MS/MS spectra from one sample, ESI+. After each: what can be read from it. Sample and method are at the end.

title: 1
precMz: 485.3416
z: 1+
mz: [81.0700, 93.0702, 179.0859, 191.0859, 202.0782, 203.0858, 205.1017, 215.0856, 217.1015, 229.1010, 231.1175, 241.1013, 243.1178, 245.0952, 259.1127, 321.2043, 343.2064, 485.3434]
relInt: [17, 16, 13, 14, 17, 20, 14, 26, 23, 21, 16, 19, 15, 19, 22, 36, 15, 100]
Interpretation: Fragments with one fitting formula: 93.0702 C7H9+, 81.0700 C6H9+. Formula: undetermined. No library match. tR 12.1 min.

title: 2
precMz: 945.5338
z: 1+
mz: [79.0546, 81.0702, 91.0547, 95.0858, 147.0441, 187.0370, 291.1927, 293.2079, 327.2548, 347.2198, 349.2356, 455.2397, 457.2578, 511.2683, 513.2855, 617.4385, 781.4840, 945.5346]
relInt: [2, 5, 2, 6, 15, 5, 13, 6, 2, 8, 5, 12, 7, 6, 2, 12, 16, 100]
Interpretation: Fragments with one fitting formula: 95.0858 C7H11+, 91.0547 C7H7+, 81.0702 C6H9+, 79.0546 C6H7+. Formula: undetermined. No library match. tR 13.3 min.

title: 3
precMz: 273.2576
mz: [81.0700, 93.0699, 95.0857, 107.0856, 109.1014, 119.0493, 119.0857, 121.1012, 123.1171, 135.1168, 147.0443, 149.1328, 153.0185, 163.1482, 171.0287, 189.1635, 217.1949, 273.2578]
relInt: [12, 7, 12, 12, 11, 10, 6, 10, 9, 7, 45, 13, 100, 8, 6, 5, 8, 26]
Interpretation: Composition C20H33+; not identified further. tR 14.2 min.

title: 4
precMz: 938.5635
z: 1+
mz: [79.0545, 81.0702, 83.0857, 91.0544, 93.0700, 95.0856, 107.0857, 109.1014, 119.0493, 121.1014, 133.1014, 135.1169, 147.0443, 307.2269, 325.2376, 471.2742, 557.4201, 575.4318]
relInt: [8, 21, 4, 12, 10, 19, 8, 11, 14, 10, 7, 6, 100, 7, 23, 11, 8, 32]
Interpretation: Fragments with one fitting formula: 135.1169 C10H15+, 133.1014 C10H13+, 121.1014 C9H13+, 109.1014 C8H13+, 107.0857 C8H11+, 95.0856 C7H11+, 93.0700 C7H9+, 91.0544 C7H7+, 81.0702 C6H9+, 79.0545 C6H7+. Formula: undetermined. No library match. tR 13.4 min.

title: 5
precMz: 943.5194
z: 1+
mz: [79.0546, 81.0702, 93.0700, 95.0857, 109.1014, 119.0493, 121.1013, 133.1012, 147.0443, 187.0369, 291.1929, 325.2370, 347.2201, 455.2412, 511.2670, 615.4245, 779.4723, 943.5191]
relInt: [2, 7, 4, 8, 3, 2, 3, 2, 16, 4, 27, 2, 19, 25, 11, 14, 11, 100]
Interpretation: Fragments with one fitting formula: 133.1012 C10H13+, 121.1013 C9H13+, 109.1014 C8H13+, 95.0857 C7H11+, 93.0700 C7H9+, 81.0702 C6H9+, 79.0546 C6H7+. Formula: undetermined. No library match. tR 13.4 min.

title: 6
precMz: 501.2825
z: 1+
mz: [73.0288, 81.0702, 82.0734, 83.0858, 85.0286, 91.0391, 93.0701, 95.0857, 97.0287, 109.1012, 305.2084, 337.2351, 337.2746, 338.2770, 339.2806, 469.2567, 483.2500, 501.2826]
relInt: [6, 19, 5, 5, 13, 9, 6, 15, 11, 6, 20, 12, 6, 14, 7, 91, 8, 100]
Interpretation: Losses from the precursor: CH4O to 469.2567. Fragments with one fitting formula: 109.1012 C8H13+, 97.0287 C5H5O2+, 95.0857 C7H11+, 93.0701 C7H9+, 91.0391 C3H7O3+, 85.0286 C4H5O2+, 83.0858 C6H11+, 81.0702 C6H9+, 73.0288 C3H5O2+. Tentative formulas, best first: C25H45N2O4S2+ (96% of fragment height). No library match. tR 12.3 min.

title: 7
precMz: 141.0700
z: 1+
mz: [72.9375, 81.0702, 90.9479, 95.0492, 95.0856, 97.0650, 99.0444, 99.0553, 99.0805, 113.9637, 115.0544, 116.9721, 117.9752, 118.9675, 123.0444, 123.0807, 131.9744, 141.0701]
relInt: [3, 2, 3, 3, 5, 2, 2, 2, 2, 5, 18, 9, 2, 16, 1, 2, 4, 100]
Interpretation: Ion formula probably C11H9+. tR 12.1 min.

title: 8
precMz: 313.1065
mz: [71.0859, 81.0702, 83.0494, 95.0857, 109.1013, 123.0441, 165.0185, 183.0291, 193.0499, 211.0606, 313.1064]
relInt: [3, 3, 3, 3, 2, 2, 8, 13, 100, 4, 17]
assignment: [null, null, null, null, null, null, "C8H5O4+", "C8H7O5+", "C10H9O4+", null, "C18H17O5+ (precursor)"]
Interpretation: C18H17O5+; most likely C18H16O5 as [M+H]+. No structure assigned. tR 12.3 min.
Structure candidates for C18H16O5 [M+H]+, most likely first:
C=CCc1c(O)cc(O)c2c1OC(c1ccc(O)cc1)CC2=O (8%)
C=CCc1c(O)cc(O)c(C(=O)C=Cc2ccc(O)cc2)c1O (8%)
C=CCc1c(O)cc2c(c1O)C(=O)CC(c1ccc(O)cc1)O2 (8%)
something else (76%)

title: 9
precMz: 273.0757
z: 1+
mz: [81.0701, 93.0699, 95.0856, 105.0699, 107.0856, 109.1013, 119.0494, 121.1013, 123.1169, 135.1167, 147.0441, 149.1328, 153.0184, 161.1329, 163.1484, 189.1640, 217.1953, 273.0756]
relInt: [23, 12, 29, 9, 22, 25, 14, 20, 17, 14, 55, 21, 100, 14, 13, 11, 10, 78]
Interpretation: Composition C15H13O5+; not identified further. tR 14.2 min.

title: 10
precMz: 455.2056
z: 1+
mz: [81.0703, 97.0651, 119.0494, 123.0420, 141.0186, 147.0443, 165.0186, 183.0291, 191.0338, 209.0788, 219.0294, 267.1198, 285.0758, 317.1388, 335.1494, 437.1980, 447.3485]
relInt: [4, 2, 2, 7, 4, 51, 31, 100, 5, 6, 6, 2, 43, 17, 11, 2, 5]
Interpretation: Tentative formulas, best first: C24H32NaO7+ (94% of fragment height). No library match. tR 13.9 min.

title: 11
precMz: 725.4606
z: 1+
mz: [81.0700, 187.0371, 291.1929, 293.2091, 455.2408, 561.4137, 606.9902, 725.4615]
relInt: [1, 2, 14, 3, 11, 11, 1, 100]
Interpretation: Tentative formulas, best first: C41H66NaO9+ (95% of fragment height). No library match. tR 13.5 min.

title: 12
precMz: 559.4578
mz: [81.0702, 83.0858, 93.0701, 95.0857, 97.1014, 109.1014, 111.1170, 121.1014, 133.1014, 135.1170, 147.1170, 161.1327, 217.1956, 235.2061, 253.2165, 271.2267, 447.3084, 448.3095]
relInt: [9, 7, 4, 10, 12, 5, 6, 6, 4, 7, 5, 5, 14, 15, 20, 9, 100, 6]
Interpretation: Fragments with one fitting formula: 161.1327 C12H17+, 135.1170 C10H15+, 121.1014 C9H13+, 111.1170 C8H15+, 97.1014 C7H13+, 95.0857 C7H11+, 83.0858 C6H11+, 81.0702 C6H9+. Formula: undetermined. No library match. tR 12.5 min.

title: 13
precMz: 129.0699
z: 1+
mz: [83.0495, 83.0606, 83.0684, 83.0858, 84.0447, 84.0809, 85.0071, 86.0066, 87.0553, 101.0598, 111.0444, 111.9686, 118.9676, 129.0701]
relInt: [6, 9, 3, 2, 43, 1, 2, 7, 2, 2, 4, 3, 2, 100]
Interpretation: Ion formula probably C10H9+. tR 12.1 min.

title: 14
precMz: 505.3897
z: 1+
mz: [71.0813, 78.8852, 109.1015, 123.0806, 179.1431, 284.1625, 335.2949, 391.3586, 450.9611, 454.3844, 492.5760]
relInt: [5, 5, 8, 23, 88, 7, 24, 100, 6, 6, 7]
assignment: [null, null, "C8H13+", "C8H11O+", "C12H19O+", null, "C22H39O2+", "C26H47O2+", null, null, null]
Interpretation: Ion formula probably C31H53O5+. tR 15.0 min.

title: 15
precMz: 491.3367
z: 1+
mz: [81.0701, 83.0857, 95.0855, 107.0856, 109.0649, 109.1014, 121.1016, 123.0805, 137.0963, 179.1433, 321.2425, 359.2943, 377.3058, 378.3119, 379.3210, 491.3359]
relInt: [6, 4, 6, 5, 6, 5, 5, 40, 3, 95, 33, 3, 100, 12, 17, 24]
assignment: ["C6H9+", null, "C7H11+", "C8H11+", "C7H9O+", "C8H13+", "C9H13+", "C8H11O+", null, "C12H19O+", "C20H33O3+", null, "C24H41O3+", null, "C24H43O3+", "C29H47O6+ (precursor)"]
Interpretation: Ion formula probably C29H47O6+. tR 13.9 min.

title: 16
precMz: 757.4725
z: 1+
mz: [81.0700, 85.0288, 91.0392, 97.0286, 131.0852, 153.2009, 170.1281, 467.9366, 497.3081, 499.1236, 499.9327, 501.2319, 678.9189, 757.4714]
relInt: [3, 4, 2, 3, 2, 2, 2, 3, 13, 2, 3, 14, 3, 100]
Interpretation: Fragments with one fitting formula: 131.0852 C10H11+, 97.0286 C5H5O2+, 91.0392 C3H7O3+, 85.0288 C4H5O2+, 81.0700 C6H9+. Tentative formulas, best first: C38H70NaO13+ (62% of fragment height). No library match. tR 14.1 min.

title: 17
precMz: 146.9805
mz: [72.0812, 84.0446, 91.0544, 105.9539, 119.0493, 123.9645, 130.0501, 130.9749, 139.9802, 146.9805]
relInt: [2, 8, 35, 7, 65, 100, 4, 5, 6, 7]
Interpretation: Formula: undetermined. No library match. tR 15.5 min.

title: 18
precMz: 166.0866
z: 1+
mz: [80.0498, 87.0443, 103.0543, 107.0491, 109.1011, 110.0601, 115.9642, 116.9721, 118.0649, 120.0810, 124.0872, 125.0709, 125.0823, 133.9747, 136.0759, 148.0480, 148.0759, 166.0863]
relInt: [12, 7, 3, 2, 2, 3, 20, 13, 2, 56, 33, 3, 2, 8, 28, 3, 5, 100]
assignment: ["C5H6N+ loss of C4H6O2", "C4H7O2+ loss of C5H5N", "C8H7+ loss of CH5NO2", "C7H7O+ loss of C2H5NO", null, "C6H8NO+ loss of C3H4O", null, null, "C8H8N+ loss of CH4O2", "C8H10N+ loss of CH2O2", null, null, null, null, "C8H10NO+ loss of CH2O", null, "C9H10NO+ loss of H2O", "C9H12NO2+ (precursor)"]
Interpretation: C9H12NO2+; most likely C9H11NO2 as [M+H]+. No structure assigned. tR 13.4 min.
Structure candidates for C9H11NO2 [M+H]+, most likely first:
Phenylalanine, NC(Cc1ccccc1)C(=O)O (18%)
3-(hydroxymethyl)-6,7-dihydro-5H-indolizin-8-one, O=C1CCCn2c(CO)ccc21 (3%)
something else (79%)

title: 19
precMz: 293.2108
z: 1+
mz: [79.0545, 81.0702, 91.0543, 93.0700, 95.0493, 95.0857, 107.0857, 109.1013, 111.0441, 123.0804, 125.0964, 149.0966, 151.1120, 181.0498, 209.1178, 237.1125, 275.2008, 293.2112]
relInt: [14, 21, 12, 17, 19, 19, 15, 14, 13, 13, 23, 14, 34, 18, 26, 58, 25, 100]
assignment: ["C6H7+", "C6H9+", "C7H7+", "C7H9+", "C6H7O+", "C7H11+", "C8H11+", "C8H13+", "C6H7O2+", "C8H11O+", "C8H13O+", "C10H13O+", "C10H15O+", null, "C12H17O3+ loss of C6H12", null, "C18H27O2+ loss of H2O", "C18H29O3+ (precursor)"]
Interpretation: Composition C18H29O3+; not identified further. tR 12.4 min.

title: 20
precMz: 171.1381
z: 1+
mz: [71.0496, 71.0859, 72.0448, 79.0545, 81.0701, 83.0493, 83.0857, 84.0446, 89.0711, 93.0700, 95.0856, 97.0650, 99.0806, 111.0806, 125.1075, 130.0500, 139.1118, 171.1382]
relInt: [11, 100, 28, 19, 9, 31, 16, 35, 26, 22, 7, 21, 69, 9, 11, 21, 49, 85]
assignment: ["C4H7O+", "C5H11+", null, "C6H7+ loss of C4H12O2", "C6H9+ loss of C4H10O2", "C5H7O+ loss of C5H12O", "C6H11+ loss of C4H8O2", null, null, "C7H9+ loss of C3H10O2", "C7H11+ loss of C3H8O2", "C6H9O+ loss of C4H10O", "C6H11O+ loss of C4H8O", "C7H11O+ loss of C3H8O", null, null, "C9H15O+ loss of CH4O", "C10H19O2+ (precursor)"]
Interpretation: C10H19O2+; most likely C10H18O2 as [M+H]+. No structure assigned. tR 12.0 min.

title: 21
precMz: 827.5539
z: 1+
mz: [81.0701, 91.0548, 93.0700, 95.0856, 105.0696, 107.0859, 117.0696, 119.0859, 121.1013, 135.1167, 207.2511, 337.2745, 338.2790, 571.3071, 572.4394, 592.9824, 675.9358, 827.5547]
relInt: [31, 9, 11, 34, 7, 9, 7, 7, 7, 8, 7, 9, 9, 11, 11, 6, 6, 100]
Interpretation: Fragments with one fitting formula: 135.1167 C10H15+, 121.1013 C9H13+, 119.0859 C9H11+, 117.0696 C9H9+, 107.0859 C8H11+, 105.0696 C8H9+, 95.0856 C7H11+, 93.0700 C7H9+, 91.0548 C7H7+, 81.0701 C6H9+. Formula: undetermined. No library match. tR 14.4 min.

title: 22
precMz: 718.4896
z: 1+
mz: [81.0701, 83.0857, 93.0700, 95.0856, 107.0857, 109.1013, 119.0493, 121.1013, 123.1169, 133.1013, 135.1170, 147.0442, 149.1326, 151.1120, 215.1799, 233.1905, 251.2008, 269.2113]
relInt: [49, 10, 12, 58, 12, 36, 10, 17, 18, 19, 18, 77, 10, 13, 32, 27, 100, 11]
assignment: ["C6H9+", "C6H11+", "C7H9+", "C7H11+", "C8H11+", "C8H13+", "C8H7O+", "C9H13+", "C9H15+", "C10H13+", "C10H15+", "C9H7O2+", "C11H17+", "C10H15O+", "C16H23+", "C16H25O+", "C16H27O2+", "C16H29O3+"]
Interpretation: C41H68NO9+; most likely C41H64O9 as [M+NH4]+. No structure assigned. tR 13.7 min.

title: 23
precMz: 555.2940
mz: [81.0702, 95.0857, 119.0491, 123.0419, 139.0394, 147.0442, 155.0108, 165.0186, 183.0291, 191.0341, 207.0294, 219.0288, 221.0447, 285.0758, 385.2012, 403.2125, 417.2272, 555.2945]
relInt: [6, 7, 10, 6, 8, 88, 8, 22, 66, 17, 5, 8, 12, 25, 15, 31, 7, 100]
assignment: ["C6H9+", "C7H11+", "C8H7O+", null, "C7H7O3+", "C9H7O2+", "C3H8O5P+", "C8H5O4+", "C8H7O5+", "C10H7O4+", "C10H7O5+", "C11H7O5+", "C11H9O5+", "C16H13O5+", null, "C23H31O6+", null, "C25H48O11P+ (precursor)"]
Interpretation: Probably LPI 16:0, C25H49O12P, as [M+H-H2O]+. A better scan would help confirm this. tR 12.3 min.

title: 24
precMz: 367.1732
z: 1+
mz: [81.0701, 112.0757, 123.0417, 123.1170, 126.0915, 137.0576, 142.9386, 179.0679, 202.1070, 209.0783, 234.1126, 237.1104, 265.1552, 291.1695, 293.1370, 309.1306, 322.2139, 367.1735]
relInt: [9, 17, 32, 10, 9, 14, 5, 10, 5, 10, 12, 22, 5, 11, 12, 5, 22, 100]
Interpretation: Fragments with one fitting formula: 126.0915 C7H12NO+, 123.1170 C9H15+, 81.0701 C6H9+. Formula: undetermined. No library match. tR 15.5 min.

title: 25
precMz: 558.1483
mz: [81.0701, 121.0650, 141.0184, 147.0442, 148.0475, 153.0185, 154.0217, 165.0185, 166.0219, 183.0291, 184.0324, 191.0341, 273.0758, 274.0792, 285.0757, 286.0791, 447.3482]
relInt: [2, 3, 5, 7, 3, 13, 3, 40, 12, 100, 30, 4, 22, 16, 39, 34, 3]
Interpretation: Ion formula probably C31H25O10+. What was isolated is the M+1 isotope of that ion. tR 12.3 min.

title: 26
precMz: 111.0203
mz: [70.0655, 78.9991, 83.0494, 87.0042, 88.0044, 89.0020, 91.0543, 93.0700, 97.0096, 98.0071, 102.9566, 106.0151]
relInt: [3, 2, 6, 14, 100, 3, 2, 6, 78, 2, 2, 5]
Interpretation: Formula: undetermined. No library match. tR 13.3 min.

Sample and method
Species: Solanum lycopersicum
MS platform: Q Exactive
Preparation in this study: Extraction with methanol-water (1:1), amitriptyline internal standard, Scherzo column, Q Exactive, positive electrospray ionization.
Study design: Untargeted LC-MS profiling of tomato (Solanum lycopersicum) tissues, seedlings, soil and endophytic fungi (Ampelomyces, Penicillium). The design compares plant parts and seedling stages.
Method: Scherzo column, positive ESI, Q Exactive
Material: Core
Extract: methanol-water (1:1)
Study: Tomato Endophyte Positive Mode
Keywords: Tomato, Endophyte
